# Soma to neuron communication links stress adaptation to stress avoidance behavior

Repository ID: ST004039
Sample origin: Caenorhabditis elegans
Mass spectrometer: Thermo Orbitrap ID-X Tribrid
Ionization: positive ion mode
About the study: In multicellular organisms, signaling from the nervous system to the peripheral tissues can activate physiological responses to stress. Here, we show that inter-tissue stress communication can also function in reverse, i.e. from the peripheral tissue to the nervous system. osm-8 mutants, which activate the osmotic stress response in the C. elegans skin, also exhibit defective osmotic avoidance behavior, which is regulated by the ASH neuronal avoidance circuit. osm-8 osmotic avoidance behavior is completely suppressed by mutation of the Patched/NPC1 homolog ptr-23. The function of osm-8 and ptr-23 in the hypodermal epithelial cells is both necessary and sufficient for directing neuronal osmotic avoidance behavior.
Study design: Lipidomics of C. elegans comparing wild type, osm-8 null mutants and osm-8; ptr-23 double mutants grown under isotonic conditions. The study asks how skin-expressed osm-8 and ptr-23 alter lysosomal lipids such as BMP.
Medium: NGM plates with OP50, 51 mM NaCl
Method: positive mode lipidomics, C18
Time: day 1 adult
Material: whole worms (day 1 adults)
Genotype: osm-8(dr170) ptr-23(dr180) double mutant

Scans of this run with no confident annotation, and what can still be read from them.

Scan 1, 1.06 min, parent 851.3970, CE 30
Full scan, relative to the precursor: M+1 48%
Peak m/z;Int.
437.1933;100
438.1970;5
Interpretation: Best ion formula, uncertain: C48H60NaO12+. (p = 0.62).
Assigned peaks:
- 437.1933 C24H30NaO6+

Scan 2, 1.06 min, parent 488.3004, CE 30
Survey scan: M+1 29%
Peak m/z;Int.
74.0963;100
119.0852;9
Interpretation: Best ion formula, uncertain: C28H42NO6+. A better scan would help confirm this. (p = 0.79).
Assigned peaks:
- 119.0852 C9H11+
- 74.0963 C4H12N+

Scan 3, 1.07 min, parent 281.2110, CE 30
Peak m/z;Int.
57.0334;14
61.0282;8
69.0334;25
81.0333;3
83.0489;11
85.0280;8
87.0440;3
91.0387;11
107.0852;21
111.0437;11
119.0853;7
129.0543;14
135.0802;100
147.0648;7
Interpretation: Best ion formula, uncertain: C17H29O3+. (p = 0.74) The spectrum may be mixed.
Possible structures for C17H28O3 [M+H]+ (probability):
- 0.12 Dihydropanaxacol, CCCCCCCC(O)C(O)CC#CC#CC(O)CC
- 0.88 something else
Assigned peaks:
- 135.0802 C9H11O+ loss of C8H18O2
- 129.0543 C6H9O3+ loss of C11H20
- 119.0853 C9H11+ loss of C8H18O3
- 111.0437 C6H7O2+ loss of C11H22O
- 107.0852 C8H11+ loss of C9H18O3
- 91.0387 C3H7O3+ loss of C14H22
- 85.0280 C4H5O2+ loss of C13H24O
- 83.0489 C5H7O+ loss of C12H22O2
- 69.0334 C4H5O+
- 61.0282 C2H5O2+
- 57.0334 C3H5O+

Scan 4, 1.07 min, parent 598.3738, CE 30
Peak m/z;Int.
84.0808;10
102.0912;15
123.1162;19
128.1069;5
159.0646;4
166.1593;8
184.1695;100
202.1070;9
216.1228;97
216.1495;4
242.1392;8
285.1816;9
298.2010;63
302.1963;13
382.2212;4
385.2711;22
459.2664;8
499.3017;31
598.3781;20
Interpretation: Small ions: 123.1162 C9H15+, 102.0912 C5H12NO+, 84.0808 C5H10N+.

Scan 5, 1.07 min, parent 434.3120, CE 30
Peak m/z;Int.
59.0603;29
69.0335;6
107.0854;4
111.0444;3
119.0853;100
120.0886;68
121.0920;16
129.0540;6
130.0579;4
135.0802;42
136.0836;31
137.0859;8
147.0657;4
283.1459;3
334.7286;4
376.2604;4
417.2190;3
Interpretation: Best ion formula, uncertain: C23H40N5O3+. Another ion of the same compound would help confirm this. (p = 0.87) The spectrum may be mixed.
Assigned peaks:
- 135.0802 C9H11O+
- 129.0540 C6H9O3+
- 119.0853 C9H11+
- 69.0335 C4H5O+
- 59.0603 C2H7N2+

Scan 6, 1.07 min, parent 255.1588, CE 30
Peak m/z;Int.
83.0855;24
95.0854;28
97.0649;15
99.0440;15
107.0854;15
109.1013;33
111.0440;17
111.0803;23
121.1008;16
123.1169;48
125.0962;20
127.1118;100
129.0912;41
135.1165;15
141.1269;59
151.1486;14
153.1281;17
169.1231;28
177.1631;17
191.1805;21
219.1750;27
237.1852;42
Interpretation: C14H23O4+; most likely C14H22O4 as [M+H]+. No structure assigned. (p = 0.84) The spectrum may be mixed.
Assigned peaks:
- 177.1631 C13H21+ loss of CH2O4
- 153.1281 C10H17O+ loss of C4H6O3
- 151.1486 C11H19+ loss of C3H4O4
- 141.1269 C9H17O+ loss of C5H6O3
- 135.1165 C10H15+ loss of C4H8O4
- 129.0912 C7H13O2+ loss of C7H10O2
- 127.1118 C8H15O+ loss of C6H8O3
- 125.0962 C8H13O+ loss of C6H10O3
- 123.1169 C9H15+ loss of C5H8O4
- 121.1008 C9H13+ loss of C5H10O4
- 111.0803 C7H11O+ loss of C7H12O3
- 111.0440 C6H7O2+ loss of C8H16O2
- 109.1013 C8H13+ loss of C6H10O4
- 107.0854 C8H11+ loss of C6H12O4
- 99.0440 C5H7O2+ loss of C9H16O2
- 97.0649 C6H9O+ loss of C8H14O3
- 95.0854 C7H11+ loss of C7H12O4
- 83.0855 C6H11+ loss of C8H12O4

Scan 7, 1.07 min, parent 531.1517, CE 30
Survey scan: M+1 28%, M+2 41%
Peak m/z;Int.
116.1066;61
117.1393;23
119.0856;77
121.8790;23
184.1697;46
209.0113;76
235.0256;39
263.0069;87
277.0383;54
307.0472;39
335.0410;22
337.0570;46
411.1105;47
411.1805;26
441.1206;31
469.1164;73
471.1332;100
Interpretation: Small ions: 119.0856 C9H11+, 116.1066 C6H14NO+.

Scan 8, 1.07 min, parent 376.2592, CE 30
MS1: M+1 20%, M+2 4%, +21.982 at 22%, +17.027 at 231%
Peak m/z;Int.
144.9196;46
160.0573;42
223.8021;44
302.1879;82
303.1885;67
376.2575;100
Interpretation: Composition C21H34N3O3+; not identified further. Another ion of the same compound would help confirm this. Some main peaks are unassigned, so the spectrum may be mixed.

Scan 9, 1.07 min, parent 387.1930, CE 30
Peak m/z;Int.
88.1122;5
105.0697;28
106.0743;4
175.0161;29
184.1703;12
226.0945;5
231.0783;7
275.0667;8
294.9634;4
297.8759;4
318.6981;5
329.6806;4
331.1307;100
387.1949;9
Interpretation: Neutral losses: C4H8 to 331.1307. Small ions: 105.0697 C8H9+. The spectrum may be mixed.

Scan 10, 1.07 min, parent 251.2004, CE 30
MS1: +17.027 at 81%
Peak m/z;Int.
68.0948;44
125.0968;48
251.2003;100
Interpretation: Best ion formula, uncertain: C16H27O2+. A better scan would help confirm this. (p = 0.88).
Assigned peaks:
- 251.2003 precursor
- 125.0968 C8H13O+ loss of C8H14O

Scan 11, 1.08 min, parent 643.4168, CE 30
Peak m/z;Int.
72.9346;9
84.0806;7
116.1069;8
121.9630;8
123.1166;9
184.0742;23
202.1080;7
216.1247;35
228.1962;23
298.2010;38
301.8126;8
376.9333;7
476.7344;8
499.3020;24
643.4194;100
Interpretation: Small ions: 123.1166 C9H15+, 116.1069 C6H14NO+, 84.0806 C5H10N+.

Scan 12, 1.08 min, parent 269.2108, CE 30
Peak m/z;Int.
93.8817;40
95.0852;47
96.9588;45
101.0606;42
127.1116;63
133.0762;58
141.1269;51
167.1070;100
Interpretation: Best ion formula, uncertain: C16H29O3+. (p = 0.58) The spectrum may be mixed.
Assigned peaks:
- 167.1070 C10H15O2+ loss of C6H14O
- 141.1269 C9H17O+ loss of C7H12O2
- 127.1116 C8H15O+ loss of C8H14O2
- 95.0852 C7H11+ loss of C9H18O3

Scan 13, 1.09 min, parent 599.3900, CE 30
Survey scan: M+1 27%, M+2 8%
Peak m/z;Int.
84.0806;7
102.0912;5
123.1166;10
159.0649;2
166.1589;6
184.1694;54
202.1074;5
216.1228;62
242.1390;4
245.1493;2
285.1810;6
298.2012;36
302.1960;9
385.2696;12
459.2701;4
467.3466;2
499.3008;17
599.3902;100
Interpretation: Candidate ion formulas, none certain: C31H55N2O9+ 0.82. Under C31H55N2O9+: main product ions: 499.3008 C25H43N2O8+, 459.2701 C22H39N2O8+, 385.2696 C20H37N2O5+, 302.1960 C15H28NO5+, 298.2012 C16H28NO4+, 285.1810 C14H25N2O4+, 242.1390 C12H20NO4+, 216.1228 C10H18NO4+, 202.1074 C9H16NO4+, 184.1694 C11H22NO+, 166.1589 C11H20N+, 123.1166 C9H15+, 102.0912 C5H12NO+, 84.0806 C5H10N+.

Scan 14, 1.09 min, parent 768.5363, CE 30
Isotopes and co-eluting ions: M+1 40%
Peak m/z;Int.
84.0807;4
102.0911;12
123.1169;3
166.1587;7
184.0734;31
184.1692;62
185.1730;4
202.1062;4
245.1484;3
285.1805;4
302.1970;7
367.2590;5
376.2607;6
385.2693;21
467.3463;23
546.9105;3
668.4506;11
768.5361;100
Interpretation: Small ions: 166.1587 C11H20N+, 123.1169 C9H15+, 102.0911 C5H12NO+, 84.0807 C5H10N+.

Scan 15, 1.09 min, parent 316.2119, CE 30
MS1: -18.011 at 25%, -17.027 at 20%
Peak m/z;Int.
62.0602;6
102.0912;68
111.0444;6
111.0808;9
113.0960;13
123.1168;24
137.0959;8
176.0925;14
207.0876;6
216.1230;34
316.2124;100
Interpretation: Tentatively COC(=O)CCC(=O)OCCN1C(C)(C)CC(O)CC1(C)C or a related isomer (C16H29NO5, [M+H]+). (p = 0.52).
Possible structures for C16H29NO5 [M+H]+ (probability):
- 0.33 COC(=O)CCC(=O)OCCN1C(C)(C)CC(O)CC1(C)C
- 0.13 C=C(CC(=O)OC)OOCCN1C(C)(C)CC(O)CC1(C)C
- 0.04 CC1(C)CC(O)CC(C)(C)N1CCOC(=O)CCCC(=O)O (in silico)
- 0.50 something else
Assigned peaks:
- 316.2124 precursor
- 216.1230 C10H18NO4+ loss of C6H12O
- 137.0959 C9H13O+ loss of C7H17NO4
- 123.1168 C9H15+ loss of C7H15NO5
- 113.0960 C7H13O+
- 111.0808 C7H11O+
- 111.0444 C6H7O2+
- 102.0912 C5H12NO+
- 62.0602 C2H8NO+
